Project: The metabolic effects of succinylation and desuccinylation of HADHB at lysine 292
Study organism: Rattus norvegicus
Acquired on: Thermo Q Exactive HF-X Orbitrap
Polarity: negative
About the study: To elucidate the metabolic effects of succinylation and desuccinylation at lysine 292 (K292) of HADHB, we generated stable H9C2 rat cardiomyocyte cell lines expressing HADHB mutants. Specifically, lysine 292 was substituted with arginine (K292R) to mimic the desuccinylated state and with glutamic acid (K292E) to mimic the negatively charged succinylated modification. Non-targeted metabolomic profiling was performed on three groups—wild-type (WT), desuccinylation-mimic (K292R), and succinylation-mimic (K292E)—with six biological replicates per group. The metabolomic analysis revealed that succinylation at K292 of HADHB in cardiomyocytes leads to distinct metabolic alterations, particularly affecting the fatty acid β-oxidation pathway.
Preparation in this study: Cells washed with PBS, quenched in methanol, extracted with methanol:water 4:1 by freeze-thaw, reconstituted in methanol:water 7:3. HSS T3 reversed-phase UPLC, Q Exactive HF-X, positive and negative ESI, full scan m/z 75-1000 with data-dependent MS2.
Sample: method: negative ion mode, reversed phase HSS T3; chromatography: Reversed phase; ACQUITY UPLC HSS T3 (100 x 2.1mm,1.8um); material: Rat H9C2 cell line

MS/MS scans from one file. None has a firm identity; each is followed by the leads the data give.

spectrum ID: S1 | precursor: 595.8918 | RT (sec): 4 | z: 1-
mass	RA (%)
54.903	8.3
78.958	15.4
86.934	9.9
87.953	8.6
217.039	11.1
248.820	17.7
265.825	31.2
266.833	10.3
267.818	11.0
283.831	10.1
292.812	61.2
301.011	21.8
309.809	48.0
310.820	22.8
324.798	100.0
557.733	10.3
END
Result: Reads as inorganic or metal-containing ion.

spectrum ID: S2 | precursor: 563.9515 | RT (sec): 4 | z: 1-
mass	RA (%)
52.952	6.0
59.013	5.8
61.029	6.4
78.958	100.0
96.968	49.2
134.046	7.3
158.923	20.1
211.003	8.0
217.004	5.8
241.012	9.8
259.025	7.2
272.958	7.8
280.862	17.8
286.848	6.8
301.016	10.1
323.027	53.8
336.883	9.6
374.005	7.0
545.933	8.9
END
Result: Reads as inorganic or metal-containing ion.

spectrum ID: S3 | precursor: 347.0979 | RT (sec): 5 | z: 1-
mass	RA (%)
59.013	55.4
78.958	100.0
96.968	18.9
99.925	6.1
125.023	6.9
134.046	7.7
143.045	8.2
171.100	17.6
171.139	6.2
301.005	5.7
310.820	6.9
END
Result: Low-mass fragments fit 143.045 C5H7N2O3-, 125.023 C6H5O3-, 59.013 C2H3O2-.

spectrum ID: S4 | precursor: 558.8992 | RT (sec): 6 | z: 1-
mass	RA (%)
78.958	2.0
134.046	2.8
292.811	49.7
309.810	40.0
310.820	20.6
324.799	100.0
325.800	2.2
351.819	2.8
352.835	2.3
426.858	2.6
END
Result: Reads as inorganic or metal-containing ion.

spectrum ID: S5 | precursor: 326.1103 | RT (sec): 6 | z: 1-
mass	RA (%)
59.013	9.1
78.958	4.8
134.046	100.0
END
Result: [M+CH3COO]- of C10H13N5O4, probably Adenosine, Nc1ncnc2c1ncn2C1OC(CO)C(O)C1O. Class: Purine nucleosides.
Candidates for C10H13N5O4 [M+CH3COO]-, with the chance of each: Adenosine, Nc1ncnc2c1ncn2C1OC(CO)C(O)C1O 72%; something else 28%
Annotated peaks: 59.013: C2H3O2-

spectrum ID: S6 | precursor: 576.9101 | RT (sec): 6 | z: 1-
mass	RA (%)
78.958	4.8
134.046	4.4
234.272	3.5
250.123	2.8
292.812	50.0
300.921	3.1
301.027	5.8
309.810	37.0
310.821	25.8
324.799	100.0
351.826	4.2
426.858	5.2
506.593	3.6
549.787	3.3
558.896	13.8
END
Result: Reads as inorganic or metal-containing ion.

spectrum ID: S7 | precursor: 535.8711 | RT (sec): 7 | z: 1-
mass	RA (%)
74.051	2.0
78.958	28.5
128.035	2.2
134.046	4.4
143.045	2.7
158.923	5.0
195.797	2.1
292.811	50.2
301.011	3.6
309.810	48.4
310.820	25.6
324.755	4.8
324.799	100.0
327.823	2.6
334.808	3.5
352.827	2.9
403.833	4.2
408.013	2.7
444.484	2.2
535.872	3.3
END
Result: Reads as inorganic or metal-containing ion.

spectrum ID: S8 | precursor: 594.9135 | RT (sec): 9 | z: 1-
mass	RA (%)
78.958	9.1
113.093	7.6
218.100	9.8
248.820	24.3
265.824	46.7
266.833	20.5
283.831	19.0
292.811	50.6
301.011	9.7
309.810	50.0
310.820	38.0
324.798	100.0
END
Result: Reads as inorganic or metal-containing ion.

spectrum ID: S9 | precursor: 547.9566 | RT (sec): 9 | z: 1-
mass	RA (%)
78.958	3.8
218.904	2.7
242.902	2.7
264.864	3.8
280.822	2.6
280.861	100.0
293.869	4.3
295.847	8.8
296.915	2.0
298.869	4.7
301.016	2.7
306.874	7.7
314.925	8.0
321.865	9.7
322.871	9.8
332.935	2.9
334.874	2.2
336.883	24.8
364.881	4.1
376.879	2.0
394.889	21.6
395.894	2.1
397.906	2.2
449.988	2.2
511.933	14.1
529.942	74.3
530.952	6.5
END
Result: Reads as inorganic or metal-containing ion.

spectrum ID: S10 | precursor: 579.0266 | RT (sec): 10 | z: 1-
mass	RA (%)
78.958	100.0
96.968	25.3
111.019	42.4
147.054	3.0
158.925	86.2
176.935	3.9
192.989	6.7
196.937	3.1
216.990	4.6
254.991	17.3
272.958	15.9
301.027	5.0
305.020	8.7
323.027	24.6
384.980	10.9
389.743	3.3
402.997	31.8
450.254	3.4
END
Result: Likely Uridine 5'-diphosphoglucuronic acid, O=C(O)C1OC(OP(=O)(O)OP(=O)(O)OCC2OC(n3ccc(=O)[nH]c3=O)C(O)C2O)C(O)C(O)C1O or a close isomer (C15H22N2O18P2, [M-H]-). Class: Pyrimidine nucleotides.
Candidates for C15H22N2O18P2 [M-H]-, with the chance of each: Uridine 5'-diphosphoglucuronic acid, O=C(O)C1OC(OP(=O)(O)OP(=O)(O)OCC2OC(n3ccc(=O)[nH]c3=O)C(O)C2O)C(O)C(O)C1O 89%; something else 11%
Annotated peaks: 78.958: O3P-; 96.968: H2O4P-; 111.019: C4H3N2O2-; 192.989: C5H6O6P-; 305.020: C14H10O6P-; 384.980: C10H10O14P-

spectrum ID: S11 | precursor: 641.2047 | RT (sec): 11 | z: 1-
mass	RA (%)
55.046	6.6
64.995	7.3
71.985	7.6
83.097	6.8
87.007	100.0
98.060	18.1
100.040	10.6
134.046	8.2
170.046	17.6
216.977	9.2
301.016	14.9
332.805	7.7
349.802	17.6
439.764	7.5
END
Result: Likely formula C24H38N2O18 ([M-H]-, ion C24H37N2O18-). Class: Organooxygen compounds.
Candidates for C24H38N2O18 [M-H]-, with the chance of each: CC(=O)NC1C(O)CC(OC(CO)C(O)C2OC(O)(C(=O)O)CC(O)C2NC(C)=O)(C(=O)O)OC1C(O)C(O)COC(C)=O 6%; CC(=O)NC1C(O)CC(O)(C(=O)O)OC1C(O)C(CO)OC1(C(=O)O)CC(O)C(NC(C)=O)C(C(OC(C)=O)C(O)CO)O1 5%; something else 89%
Annotated peaks: 87.007: C3H3O3-; 98.060: C5H8NO-; 100.040: C4H6NO2-; 134.046: C4H8NO4-

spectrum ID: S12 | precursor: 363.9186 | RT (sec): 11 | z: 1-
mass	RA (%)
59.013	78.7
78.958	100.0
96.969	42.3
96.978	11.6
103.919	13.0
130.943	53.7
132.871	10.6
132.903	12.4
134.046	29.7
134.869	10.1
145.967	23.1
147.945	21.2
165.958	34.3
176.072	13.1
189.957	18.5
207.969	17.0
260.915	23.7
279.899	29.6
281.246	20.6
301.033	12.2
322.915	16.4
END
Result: Reads as inorganic or metal-containing ion.

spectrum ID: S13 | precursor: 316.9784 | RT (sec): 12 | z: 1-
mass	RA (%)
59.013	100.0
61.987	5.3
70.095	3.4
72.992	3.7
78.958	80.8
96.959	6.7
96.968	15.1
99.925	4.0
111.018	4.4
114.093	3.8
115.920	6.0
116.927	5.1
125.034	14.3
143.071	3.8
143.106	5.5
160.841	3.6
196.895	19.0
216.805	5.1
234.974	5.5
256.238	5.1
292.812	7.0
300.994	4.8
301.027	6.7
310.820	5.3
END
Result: Reads as inorganic or metal-containing ion.

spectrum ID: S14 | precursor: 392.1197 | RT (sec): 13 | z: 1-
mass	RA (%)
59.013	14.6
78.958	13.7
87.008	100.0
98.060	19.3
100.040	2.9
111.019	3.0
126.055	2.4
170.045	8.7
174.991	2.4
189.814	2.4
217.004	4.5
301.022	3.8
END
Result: Likely formula C15H23NO11 ([M-H]-, ion C15H22NO11-). Class: Organooxygen compounds.
Candidates for C15H23NO11 [M-H]-, with the chance of each: CC(=O)NC1C(O)CC(O)(C(=O)O)OC1C(O)C(COC(C)=O)OC(C)=O 18%; CC(=O)NC1C(O)CC(O)(C(=O)O)OC1C(OC(C)=O)C(O)COC(C)=O 12%; CC(=O)NC(C(O)CC(=O)C(=O)O)C(O)C(OC(C)=O)C(O)COC(C)=O 3%; something else 67%
Annotated peaks: 59.013: C2H3O2-; 87.008: C3H3O3-; 98.060: C5H8NO-; 170.045: C7H8NO4-

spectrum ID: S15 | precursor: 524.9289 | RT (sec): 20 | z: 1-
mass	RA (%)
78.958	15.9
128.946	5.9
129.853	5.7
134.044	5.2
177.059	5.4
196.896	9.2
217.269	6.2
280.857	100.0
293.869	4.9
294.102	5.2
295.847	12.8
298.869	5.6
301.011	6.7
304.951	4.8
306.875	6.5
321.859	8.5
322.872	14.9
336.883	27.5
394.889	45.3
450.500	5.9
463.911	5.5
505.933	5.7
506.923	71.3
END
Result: Reads as inorganic or metal-containing ion.
